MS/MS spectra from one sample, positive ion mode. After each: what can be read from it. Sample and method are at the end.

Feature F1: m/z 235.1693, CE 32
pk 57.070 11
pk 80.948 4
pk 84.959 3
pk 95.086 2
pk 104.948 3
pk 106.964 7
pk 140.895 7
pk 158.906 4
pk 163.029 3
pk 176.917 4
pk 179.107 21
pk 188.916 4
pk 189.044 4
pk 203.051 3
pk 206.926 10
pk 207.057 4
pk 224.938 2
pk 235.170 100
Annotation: Composition C15H23O2+; not identified further. The spectrum may be mixed. It comes off at 894 s.

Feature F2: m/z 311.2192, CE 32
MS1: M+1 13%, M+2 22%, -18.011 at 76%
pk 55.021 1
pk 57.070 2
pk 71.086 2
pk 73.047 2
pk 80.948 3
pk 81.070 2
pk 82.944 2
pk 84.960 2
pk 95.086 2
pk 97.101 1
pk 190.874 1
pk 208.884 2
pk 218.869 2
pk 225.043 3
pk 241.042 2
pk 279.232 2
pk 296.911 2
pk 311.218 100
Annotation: Best ion formula, uncertain: C16H32NaO4+. This scan alone may not settle the call. It comes off at 894 s.

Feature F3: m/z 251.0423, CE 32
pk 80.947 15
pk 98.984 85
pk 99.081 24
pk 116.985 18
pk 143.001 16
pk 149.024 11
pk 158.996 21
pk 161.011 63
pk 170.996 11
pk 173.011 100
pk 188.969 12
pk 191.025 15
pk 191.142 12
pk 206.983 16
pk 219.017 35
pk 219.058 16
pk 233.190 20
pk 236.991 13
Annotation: Likely metal adduct ion. The spectrum may be mixed. It comes off at 894 s.

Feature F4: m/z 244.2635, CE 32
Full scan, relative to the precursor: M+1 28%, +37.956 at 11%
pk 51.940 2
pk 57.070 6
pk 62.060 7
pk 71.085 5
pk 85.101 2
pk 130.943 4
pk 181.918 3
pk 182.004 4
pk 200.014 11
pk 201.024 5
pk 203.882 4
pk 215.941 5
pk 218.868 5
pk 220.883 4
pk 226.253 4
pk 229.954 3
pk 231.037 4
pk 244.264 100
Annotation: C15H34NO+; most likely C15H33NO as [M+H]+. No structure assigned. It comes off at 895 s.

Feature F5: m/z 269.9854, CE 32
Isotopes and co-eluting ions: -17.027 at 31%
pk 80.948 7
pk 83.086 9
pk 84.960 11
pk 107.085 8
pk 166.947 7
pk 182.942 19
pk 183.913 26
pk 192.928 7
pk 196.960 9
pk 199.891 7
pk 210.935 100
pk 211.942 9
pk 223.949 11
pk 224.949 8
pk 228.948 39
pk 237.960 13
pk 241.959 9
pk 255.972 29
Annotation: Likely inorganic or metal-containing ion. It comes off at 895 s.

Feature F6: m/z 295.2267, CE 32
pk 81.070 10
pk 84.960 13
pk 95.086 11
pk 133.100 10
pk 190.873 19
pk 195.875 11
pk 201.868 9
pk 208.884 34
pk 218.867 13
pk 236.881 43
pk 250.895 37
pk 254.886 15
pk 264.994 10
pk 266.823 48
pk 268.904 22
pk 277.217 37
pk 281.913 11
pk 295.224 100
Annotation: Precursor loses H2O to 277.217. Small ions: 95.086 C7H11+, 81.070 C6H9+. The spectrum may be mixed. It comes off at 895 s.

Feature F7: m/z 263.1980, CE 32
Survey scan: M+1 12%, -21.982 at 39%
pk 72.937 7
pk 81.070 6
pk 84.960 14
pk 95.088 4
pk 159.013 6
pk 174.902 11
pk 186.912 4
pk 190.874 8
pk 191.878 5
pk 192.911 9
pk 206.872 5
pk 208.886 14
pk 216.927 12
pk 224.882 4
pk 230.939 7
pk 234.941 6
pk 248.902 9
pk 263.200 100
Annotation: Likely inorganic or metal-containing ion. It comes off at 895 s.

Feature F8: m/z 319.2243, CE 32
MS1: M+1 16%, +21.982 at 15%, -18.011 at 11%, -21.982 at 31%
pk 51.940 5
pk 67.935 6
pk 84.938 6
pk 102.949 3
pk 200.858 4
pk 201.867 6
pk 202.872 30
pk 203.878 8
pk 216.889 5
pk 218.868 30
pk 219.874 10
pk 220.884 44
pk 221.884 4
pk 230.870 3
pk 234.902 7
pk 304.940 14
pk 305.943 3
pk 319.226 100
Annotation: Best ion formula, uncertain: C18H32NaO3+. This ion alone may not settle the call. Much of the strong signal is not assigned to this ion. It comes off at 896 s.

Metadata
Source: Homo sapiens
Instrument: Thermo Q Exactive HF-X Orbitrap
Birth outcome: Live birth
Material: seminal plasma
Clinical group: normal semen quality
This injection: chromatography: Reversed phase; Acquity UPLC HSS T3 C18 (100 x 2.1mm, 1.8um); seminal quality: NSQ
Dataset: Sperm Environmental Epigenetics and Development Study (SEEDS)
